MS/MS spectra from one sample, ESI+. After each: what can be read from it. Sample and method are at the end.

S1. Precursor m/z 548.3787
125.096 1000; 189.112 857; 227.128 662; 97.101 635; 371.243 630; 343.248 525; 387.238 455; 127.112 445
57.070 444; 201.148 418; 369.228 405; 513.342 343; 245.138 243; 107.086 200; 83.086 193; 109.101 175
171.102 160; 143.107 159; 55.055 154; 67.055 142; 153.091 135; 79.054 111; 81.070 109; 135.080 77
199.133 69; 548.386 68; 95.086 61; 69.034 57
Tentative composition C28H54NO9+. Observed at 319 s.
Assigned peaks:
- m/z 55.055 C4H7+
- m/z 57.070 C4H9+
- m/z 67.055 C5H7+
- m/z 69.034 C4H5O+
- m/z 79.054 C6H7+
- m/z 81.070 C6H9+
- m/z 83.086 C6H11+
- m/z 95.086 C7H11+
- m/z 97.101 C7H13+
- m/z 107.086 C8H11+
- m/z 109.101 C8H13+
- m/z 127.112 C8H15O+
- m/z 143.107 C8H15O2+
- m/z 153.091 C9H13O2+
- m/z 171.102 C9H15O3+
- m/z 189.112 C9H17O4+
- m/z 199.133 C11H19O3+
- m/z 201.148 C11H21O3+
- m/z 227.128 C12H19O4+
- m/z 245.138 C12H21O5+
- m/z 343.248 C19H35O5+
- m/z 371.243 C20H35O6+
- m/z 387.238 C20H35O7+
- m/z 513.342 C28H49O8+ (loss of H2O + NH3)
- m/z 548.386 C28H54NO9+ (precursor)

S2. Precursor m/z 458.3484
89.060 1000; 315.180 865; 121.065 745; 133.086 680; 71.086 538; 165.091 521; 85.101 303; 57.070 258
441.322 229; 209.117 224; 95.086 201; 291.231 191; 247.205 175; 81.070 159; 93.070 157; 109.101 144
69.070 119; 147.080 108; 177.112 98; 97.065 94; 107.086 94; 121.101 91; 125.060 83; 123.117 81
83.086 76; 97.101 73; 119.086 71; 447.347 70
[M+NH4]+ of C25H44O6; a weak lead is CCCCCCCCCc1ccc(OCCOCCOCCOCCOCCO)cc1 or something close to it. Likely class: Benzene and substituted derivatives. Observed at 325 s.
Assigned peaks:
- m/z 57.070 C4H9+
- m/z 69.070 C5H9+
- m/z 71.086 C5H11+
- m/z 81.070 C6H9+
- m/z 83.086 C6H11+
- m/z 85.101 C6H13+
- m/z 93.070 C7H9+
- m/z 95.086 C7H11+
- m/z 97.065 C6H9O+
- m/z 97.101 C7H13+
- m/z 107.086 C8H11+
- m/z 109.101 C8H13+
- m/z 119.086 C9H11+
- m/z 121.065 C8H9O+
- m/z 123.117 C9H15+
- m/z 125.060 C7H9O2+
- m/z 147.080 C10H11O+
- m/z 165.091 C10H13O2+
- m/z 209.117 C12H17O3+
- m/z 247.205 C17H27O+
- m/z 315.180 C16H27O6+
- m/z 441.322 C25H45O6+ (loss of NH3)
Possible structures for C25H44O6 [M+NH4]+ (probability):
- 0.28 CCCCCCC(C)(C)c1ccc(OCCOCCOCCOCCOCCO)cc1
- 0.14 CCCCCCCCCc1ccc(OCCOCCOCCOCCOCCO)cc1
- 0.58 other

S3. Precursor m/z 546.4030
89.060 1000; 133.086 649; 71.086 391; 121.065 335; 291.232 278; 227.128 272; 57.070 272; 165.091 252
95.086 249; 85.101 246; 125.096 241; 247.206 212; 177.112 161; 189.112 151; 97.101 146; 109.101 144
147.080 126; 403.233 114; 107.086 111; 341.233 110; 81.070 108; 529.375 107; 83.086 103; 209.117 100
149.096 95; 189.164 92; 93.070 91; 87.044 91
Tentatively CCCCCCCCCc1ccc(OCCOCCOCCOCCOCCOCCOCCO)cc1 (C29H52O8, [M+NH4]+). Likely class: Phenol ethers. Observed at 324 s.
Assigned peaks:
- m/z 57.070 C4H9+
- m/z 71.086 C5H11+
- m/z 81.070 C6H9+
- m/z 83.086 C6H11+
- m/z 85.101 C6H13+
- m/z 87.044 C4H7O2+
- m/z 93.070 C7H9+
- m/z 95.086 C7H11+
- m/z 97.101 C7H13+
- m/z 107.086 C8H11+
- m/z 109.101 C8H13+
- m/z 121.065 C8H9O+
- m/z 147.080 C10H11O+
- m/z 165.091 C10H13O2+
- m/z 189.112 C9H17O4+
- m/z 189.164 C14H21+
- m/z 209.117 C12H17O3+
- m/z 227.128 C12H19O4+
- m/z 247.206 C17H27O+
- m/z 291.232 C19H31O2+
- m/z 341.233 C19H33O5+
- m/z 403.233 C20H35O8+
- m/z 529.375 C29H53O8+ (loss of NH3)
Possible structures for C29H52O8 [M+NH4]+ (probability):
- 0.51 CCCCCCCCCc1ccc(OCCOCCOCCOCCOCCOCCOCCO)cc1
- 0.09 CCCCCCC(C)(C)c1ccc(OCCOCCOCCOCCOCCOCCOCCO)cc1
- 0.04 CCC(C)CCC(CC)c1ccc(OCCOCCOCCOCCOCCOCCOCCO)cc1
- 0.36 other

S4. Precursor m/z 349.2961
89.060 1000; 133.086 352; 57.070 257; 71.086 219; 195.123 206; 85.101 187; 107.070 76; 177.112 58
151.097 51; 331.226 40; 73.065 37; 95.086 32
[M+H]+ of C19H40O5; probably 2-[2-[2-(2-undecoxyethoxy)ethoxy]ethoxy]ethanol, CCCCCCCCCCCOCCOCCOCCOCCO or a near isomer. Observed at 321 s.
Assigned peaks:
- m/z 57.070 C4H9+
- m/z 71.086 C5H11+
- m/z 85.101 C6H13+
- m/z 107.070 C4H11O3+
- m/z 151.097 C6H15O4+
- m/z 195.123 C8H19O5+
Possible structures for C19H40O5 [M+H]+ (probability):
- 0.71 2-[2-[2-(2-undecoxyethoxy)ethoxy]ethoxy]ethanol, CCCCCCCCCCCOCCOCCOCCOCCO
- 0.29 other

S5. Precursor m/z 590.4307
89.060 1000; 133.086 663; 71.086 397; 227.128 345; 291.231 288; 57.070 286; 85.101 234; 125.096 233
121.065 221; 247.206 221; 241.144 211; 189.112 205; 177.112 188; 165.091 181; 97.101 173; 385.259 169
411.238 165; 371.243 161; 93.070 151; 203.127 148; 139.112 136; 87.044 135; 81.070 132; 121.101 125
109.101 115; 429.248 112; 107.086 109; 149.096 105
Likely formula C31H56O9 ([M+NH4]+, ion C31H60NO9+). Observed at 323 s.
Assigned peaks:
- m/z 57.070 C4H9+
- m/z 71.086 C5H11+
- m/z 81.070 C6H9+
- m/z 85.101 C6H13+
- m/z 87.044 C4H7O2+
- m/z 93.070 C7H9+
- m/z 97.101 C7H13+
- m/z 107.086 C8H11+
- m/z 109.101 C8H13+
- m/z 121.065 C8H9O+
- m/z 139.112 C9H15O+
- m/z 165.091 C10H13O2+
- m/z 189.112 C9H17O4+
- m/z 203.127 C10H19O4+
- m/z 227.128 C12H19O4+
- m/z 241.144 C13H21O4+
- m/z 247.206 C17H27O+
- m/z 291.231 C19H31O2+
- m/z 371.243 C20H35O6+
- m/z 385.259 C21H37O6+
Possible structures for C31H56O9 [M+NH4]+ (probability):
- 0.22 CCCCCCCCCc1ccc(OCCOCCOCCOCCOCCOCCOCCOCCO)cc1
- 0.05 CCCCCCC(C)(C)c1ccc(OCCOCCOCCOCCOCCOCCOCCOCCO)cc1
- 0.73 other

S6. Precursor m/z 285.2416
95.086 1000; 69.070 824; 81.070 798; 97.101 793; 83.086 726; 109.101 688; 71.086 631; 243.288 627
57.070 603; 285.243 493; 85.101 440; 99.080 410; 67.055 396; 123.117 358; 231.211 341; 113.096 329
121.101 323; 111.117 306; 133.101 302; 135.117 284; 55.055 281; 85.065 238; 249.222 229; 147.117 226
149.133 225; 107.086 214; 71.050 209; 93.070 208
Ion formula C17H33O3+; adduct and structure open. Likely class: Fatty Acyls. Observed at 321 s.
Assigned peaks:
- m/z 55.055 C4H7+
- m/z 57.070 C4H9+
- m/z 67.055 C5H7+
- m/z 69.070 C5H9+
- m/z 71.050 C4H7O+
- m/z 71.086 C5H11+
- m/z 81.070 C6H9+
- m/z 83.086 C6H11+
- m/z 85.065 C5H9O+
- m/z 85.101 C6H13+
- m/z 93.070 C7H9+
- m/z 95.086 C7H11+
- m/z 97.101 C7H13+
- m/z 99.080 C6H11O+
- m/z 107.086 C8H11+
- m/z 109.101 C8H13+
- m/z 111.117 C8H15+
- m/z 113.096 C7H13O+
- m/z 123.117 C9H15+
- m/z 135.117 C10H15+
- m/z 147.117 C11H15+
- m/z 149.133 C11H17+
- m/z 231.211 C17H27+ (loss of 3 H2O)
- m/z 249.222 C17H29O+ (loss of 2 H2O)
- m/z 285.243 C17H33O3+ (precursor)

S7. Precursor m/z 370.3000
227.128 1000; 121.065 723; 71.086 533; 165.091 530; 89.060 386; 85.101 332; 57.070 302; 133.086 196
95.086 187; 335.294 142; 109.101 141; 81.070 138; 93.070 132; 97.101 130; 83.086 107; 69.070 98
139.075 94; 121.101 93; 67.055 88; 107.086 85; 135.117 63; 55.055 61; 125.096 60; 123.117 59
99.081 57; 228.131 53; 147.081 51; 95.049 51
By mass alone: 135.117 C10H15+, 123.117 C9H15+, 109.101 C8H13+, 107.086 C8H11+, 97.101 C7H13+, 95.086 C7H11+, 93.070 C7H9+, 89.060 C4H9O2+, 85.101 C6H13+, 83.086 C6H11+, 81.070 C6H9+, 71.086 C5H11+, 69.070 C5H9+, 67.055 C5H7+, 57.070 C4H9+, 55.055 C4H7+. Possible markers: 89.060 (polyethylene glycol unit). Formula: undetermined. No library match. Observed at 326 s.

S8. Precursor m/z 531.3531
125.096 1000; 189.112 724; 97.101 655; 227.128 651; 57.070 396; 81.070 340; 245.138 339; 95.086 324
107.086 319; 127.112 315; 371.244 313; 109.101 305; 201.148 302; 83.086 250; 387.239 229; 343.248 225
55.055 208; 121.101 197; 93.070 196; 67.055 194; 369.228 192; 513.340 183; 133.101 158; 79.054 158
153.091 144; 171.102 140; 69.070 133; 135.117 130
Tentative composition C28H51O9+. Observed at 320 s.
Assigned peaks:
- m/z 55.055 C4H7+
- m/z 57.070 C4H9+
- m/z 67.055 C5H7+
- m/z 69.070 C5H9+
- m/z 79.054 C6H7+
- m/z 81.070 C6H9+
- m/z 83.086 C6H11+
- m/z 93.070 C7H9+
- m/z 95.086 C7H11+
- m/z 97.101 C7H13+
- m/z 107.086 C8H11+
- m/z 109.101 C8H13+
- m/z 127.112 C8H15O+
- m/z 135.117 C10H15+
- m/z 153.091 C9H13O2+
- m/z 171.102 C9H15O3+
- m/z 189.112 C9H17O4+
- m/z 201.148 C11H21O3+
- m/z 227.128 C12H19O4+
- m/z 245.138 C12H21O5+
- m/z 343.248 C19H35O5+
- m/z 369.228 C20H33O6+
- m/z 371.244 C20H35O6+
- m/z 387.239 C20H35O7+
- m/z 513.340 C28H49O8+ (loss of H2O)

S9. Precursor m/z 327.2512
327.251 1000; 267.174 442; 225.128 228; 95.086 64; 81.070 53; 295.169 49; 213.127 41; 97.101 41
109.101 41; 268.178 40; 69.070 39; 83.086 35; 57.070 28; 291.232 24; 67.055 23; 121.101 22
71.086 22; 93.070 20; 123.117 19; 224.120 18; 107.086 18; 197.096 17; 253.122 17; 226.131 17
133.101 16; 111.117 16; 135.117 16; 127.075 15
By mass alone: 109.101 C8H13+, 97.101 C7H13+, 95.086 C7H11+, 83.086 C6H11+, 81.070 C6H9+, 69.070 C5H9+, 67.055 C5H7+, 57.070 C4H9+. Formula: undetermined. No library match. Observed at 320 s.

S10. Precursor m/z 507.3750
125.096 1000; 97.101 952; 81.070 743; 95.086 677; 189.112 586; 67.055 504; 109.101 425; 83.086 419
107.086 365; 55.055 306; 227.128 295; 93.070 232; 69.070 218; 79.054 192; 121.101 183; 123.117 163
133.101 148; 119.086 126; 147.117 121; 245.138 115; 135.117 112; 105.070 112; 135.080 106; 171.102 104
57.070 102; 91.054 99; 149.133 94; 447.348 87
By mass alone: 171.102 C9H15O3+, 149.133 C11H17+, 147.117 C11H15+, 135.117 C10H15+, 123.117 C9H15+, 119.086 C9H11+, 109.101 C8H13+, 107.086 C8H11+, 105.070 C8H9+, 97.101 C7H13+, 95.086 C7H11+, 93.070 C7H9+, 91.054 C7H7+, 83.086 C6H11+, 81.070 C6H9+, 79.054 C6H7+, 69.070 C5H9+, 67.055 C5H7+, 57.070 C4H9+, 55.055 C4H7+. Formula: undetermined. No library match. Observed at 323 s.

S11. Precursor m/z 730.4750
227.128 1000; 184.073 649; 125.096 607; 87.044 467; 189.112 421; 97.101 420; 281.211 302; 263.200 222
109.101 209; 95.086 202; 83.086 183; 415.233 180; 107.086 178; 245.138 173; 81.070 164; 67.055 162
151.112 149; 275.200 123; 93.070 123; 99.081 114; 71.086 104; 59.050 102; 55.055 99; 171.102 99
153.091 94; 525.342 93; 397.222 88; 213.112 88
By mass alone: 151.112 C10H15O+, 109.101 C8H13+, 107.086 C8H11+, 97.101 C7H13+, 95.086 C7H11+, 93.070 C7H9+, 87.044 C4H7O2+, 83.086 C6H11+, 81.070 C6H9+, 71.086 C5H11+, 67.055 C5H7+, 59.050 C3H7O+, 55.055 C4H7+. Formula: undetermined. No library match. Observed at 321 s.

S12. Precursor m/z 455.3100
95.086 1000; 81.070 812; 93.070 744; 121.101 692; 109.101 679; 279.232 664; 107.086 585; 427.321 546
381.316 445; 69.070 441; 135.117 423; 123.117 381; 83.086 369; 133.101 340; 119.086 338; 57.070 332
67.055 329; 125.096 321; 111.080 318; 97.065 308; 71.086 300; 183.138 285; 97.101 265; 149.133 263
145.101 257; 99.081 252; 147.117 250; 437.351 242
By mass alone: 149.133 C11H17+, 147.117 C11H15+, 145.101 C11H13+, 135.117 C10H15+, 123.117 C9H15+, 119.086 C9H11+, 109.101 C8H13+, 107.086 C8H11+, 97.101 C7H13+, 95.086 C7H11+, 93.070 C7H9+, 83.086 C6H11+, 81.070 C6H9+, 71.086 C5H11+, 69.070 C5H9+, 67.055 C5H7+, 57.070 C4H9+. Ranked ion formulas (unconfirmed): C24H43N2O6+ 0.14. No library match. Observed at 326 s.

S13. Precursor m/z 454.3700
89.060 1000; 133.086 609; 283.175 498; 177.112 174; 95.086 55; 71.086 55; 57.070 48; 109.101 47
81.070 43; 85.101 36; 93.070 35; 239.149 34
[M+NH4]+ of C23H48O7; a weak lead is CCCCCCCCCCCOCCOCCOCCOCCOCCOCCO or something close to it. Likely class: Organooxygen compounds. Observed at 319 s.
Assigned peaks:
- m/z 57.070 C4H9+
- m/z 71.086 C5H11+
- m/z 81.070 C6H9+
- m/z 89.060 C4H9O2+
- m/z 95.086 C7H11+
- m/z 109.101 C8H13+
- m/z 177.112 C8H17O4+
- m/z 283.175 C12H27O7+
Possible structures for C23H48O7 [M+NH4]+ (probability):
- 0.64 CCCCCCCCCCCOCCOCCOCCOCCOCCOCCO
- 0.36 other

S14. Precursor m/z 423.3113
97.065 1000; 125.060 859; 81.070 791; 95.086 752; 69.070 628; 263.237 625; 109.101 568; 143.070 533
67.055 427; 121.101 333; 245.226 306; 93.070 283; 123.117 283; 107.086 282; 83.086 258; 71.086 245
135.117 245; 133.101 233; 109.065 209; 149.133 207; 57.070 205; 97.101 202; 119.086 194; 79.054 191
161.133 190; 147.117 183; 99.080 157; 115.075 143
Likely formula C25H42O5 ([M+H]+, ion C25H43O5+). Observed at 320 s.
Assigned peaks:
- m/z 57.070 C4H9+
- m/z 67.055 C5H7+
- m/z 69.070 C5H9+
- m/z 71.086 C5H11+
- m/z 79.054 C6H7+
- m/z 81.070 C6H9+
- m/z 83.086 C6H11+
- m/z 93.070 C7H9+
- m/z 95.086 C7H11+
- m/z 97.065 C6H9O+
- m/z 97.101 C7H13+
- m/z 99.080 C6H11O+
- m/z 107.086 C8H11+
- m/z 109.065 C7H9O+
- m/z 109.101 C8H13+
- m/z 115.075 C6H11O2+
- m/z 119.086 C9H11+
- m/z 123.117 C9H15+
- m/z 125.060 C7H9O2+
- m/z 135.117 C10H15+
- m/z 143.070 C7H11O3+
- m/z 147.117 C11H15+
- m/z 149.133 C11H17+
- m/z 161.133 C12H17+
- m/z 245.226 C18H29+
- m/z 263.237 C18H31O+

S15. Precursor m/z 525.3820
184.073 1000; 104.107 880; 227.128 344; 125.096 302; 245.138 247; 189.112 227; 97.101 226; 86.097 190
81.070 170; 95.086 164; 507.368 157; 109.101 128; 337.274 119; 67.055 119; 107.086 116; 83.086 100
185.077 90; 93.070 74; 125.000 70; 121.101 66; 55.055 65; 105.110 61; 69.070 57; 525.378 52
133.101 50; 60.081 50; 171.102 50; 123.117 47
By mass alone: 109.101 C8H13+, 107.086 C8H11+, 104.107 C5H14NO+, 97.101 C7H13+, 95.086 C7H11+, 93.070 C7H9+, 86.097 C5H12N+, 83.086 C6H11+, 81.070 C6H9+, 69.070 C5H9+, 67.055 C5H7+, 55.055 C4H7+. Possible markers: 104.107 (choline). Formula: undetermined. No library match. Observed at 323 s.

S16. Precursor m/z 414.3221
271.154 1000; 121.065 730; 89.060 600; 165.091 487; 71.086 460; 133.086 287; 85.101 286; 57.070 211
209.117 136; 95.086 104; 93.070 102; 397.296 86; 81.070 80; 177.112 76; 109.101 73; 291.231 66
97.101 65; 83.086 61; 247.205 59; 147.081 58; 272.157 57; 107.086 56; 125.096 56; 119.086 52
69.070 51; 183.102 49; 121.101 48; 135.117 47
[M+NH4]+ of C23H40O5; a weak lead is nonoxynol 4, CCCCCCCCCc1ccc(OCCOCCOCCOCCO)cc1 or something close to it. Observed at 325 s.
Assigned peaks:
- m/z 57.070 C4H9+
- m/z 69.070 C5H9+
- m/z 71.086 C5H11+
- m/z 81.070 C6H9+
- m/z 83.086 C6H11+
- m/z 85.101 C6H13+
- m/z 93.070 C7H9+
- m/z 95.086 C7H11+
- m/z 97.101 C7H13+
- m/z 107.086 C8H11+
- m/z 109.101 C8H13+
- m/z 119.086 C9H11+
- m/z 121.065 C8H9O+
- m/z 135.117 C10H15+
- m/z 147.081 C10H11O+
- m/z 165.091 C10H13O2+
- m/z 183.102 C10H15O3+
- m/z 209.117 C12H17O3+
- m/z 271.154 C14H23O5+
- m/z 397.296 C23H41O5+ (loss of NH3)
Possible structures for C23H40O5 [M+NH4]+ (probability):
- 0.30 CCCCCCC(C)(C)c1ccc(OCCOCCOCCOCCO)cc1
- 0.19 nonoxynol 4, CCCCCCCCCc1ccc(OCCOCCOCCOCCO)cc1
- 0.51 other

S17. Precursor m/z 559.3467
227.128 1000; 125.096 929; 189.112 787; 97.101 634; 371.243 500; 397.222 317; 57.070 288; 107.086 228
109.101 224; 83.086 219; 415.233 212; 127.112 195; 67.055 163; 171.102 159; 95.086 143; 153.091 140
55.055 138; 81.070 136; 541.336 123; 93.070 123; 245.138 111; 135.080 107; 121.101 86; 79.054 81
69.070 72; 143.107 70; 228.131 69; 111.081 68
Tentative composition C29H51O10+. Observed at 320 s.
Assigned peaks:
- m/z 55.055 C4H7+
- m/z 57.070 C4H9+
- m/z 67.055 C5H7+
- m/z 69.070 C5H9+
- m/z 79.054 C6H7+
- m/z 81.070 C6H9+
- m/z 83.086 C6H11+
- m/z 93.070 C7H9+
- m/z 95.086 C7H11+
- m/z 97.101 C7H13+
- m/z 107.086 C8H11+
- m/z 109.101 C8H13+
- m/z 111.081 C7H11O+
- m/z 127.112 C8H15O+
- m/z 143.107 C8H15O2+
- m/z 153.091 C9H13O2+
- m/z 171.102 C9H15O3+
- m/z 189.112 C9H17O4+
- m/z 227.128 C12H19O4+
- m/z 245.138 C12H21O5+
- m/z 371.243 C20H35O6+
- m/z 397.222 C21H33O7+
- m/z 415.233 C21H35O8+
- m/z 541.336 C29H49O9+ (loss of H2O)

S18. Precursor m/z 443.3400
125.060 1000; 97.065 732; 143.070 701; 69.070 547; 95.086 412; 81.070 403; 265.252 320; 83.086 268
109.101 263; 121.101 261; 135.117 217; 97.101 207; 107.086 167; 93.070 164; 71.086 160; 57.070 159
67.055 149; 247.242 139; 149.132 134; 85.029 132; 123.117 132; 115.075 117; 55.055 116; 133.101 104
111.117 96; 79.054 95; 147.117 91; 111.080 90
By mass alone: 149.132 C11H17+, 147.117 C11H15+, 135.117 C10H15+, 123.117 C9H15+, 111.117 C8H15+, 109.101 C8H13+, 107.086 C8H11+, 97.101 C7H13+, 95.086 C7H11+, 93.070 C7H9+, 85.029 C4H5O2+, 83.086 C6H11+, 81.070 C6H9+, 79.054 C6H7+, 71.086 C5H11+, 69.070 C5H9+, 67.055 C5H7+, 57.070 C4H9+, 55.055 C4H7+. Ranked ion formulas (unconfirmed): C24H48N2O3P+ 0.11. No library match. Observed at 326 s.

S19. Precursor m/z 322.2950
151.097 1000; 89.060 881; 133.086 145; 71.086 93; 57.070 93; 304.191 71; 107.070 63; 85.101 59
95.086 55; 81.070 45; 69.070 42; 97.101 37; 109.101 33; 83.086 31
[M+NH4]+ of C17H36O4; a weak lead is 2-[2-(2-undecoxyethoxy)ethoxy]ethanol, CCCCCCCCCCCOCCOCCOCCO or something close to it. Observed at 321 s.
Assigned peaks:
- m/z 57.070 C4H9+
- m/z 69.070 C5H9+
- m/z 71.086 C5H11+
- m/z 81.070 C6H9+
- m/z 85.101 C6H13+
- m/z 95.086 C7H11+
- m/z 107.070 C4H11O3+
- m/z 151.097 C6H15O4+
Possible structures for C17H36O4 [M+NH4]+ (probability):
- 0.70 2-[2-(2-undecoxyethoxy)ethoxy]ethanol, CCCCCCCCCCCOCCOCCOCCO
- 0.30 other

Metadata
Source: Homo sapiens
Mass spectrometer: Q Exactive
Study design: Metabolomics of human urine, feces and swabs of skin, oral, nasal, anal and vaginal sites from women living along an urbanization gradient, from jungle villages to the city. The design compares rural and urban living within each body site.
Material: oral cavity
Clinical group: healthy
Extract: ethanol-water (9:1)
Method: C18 positive ESI, Q Exactive
Study: Amerindians UrbanizationGradient
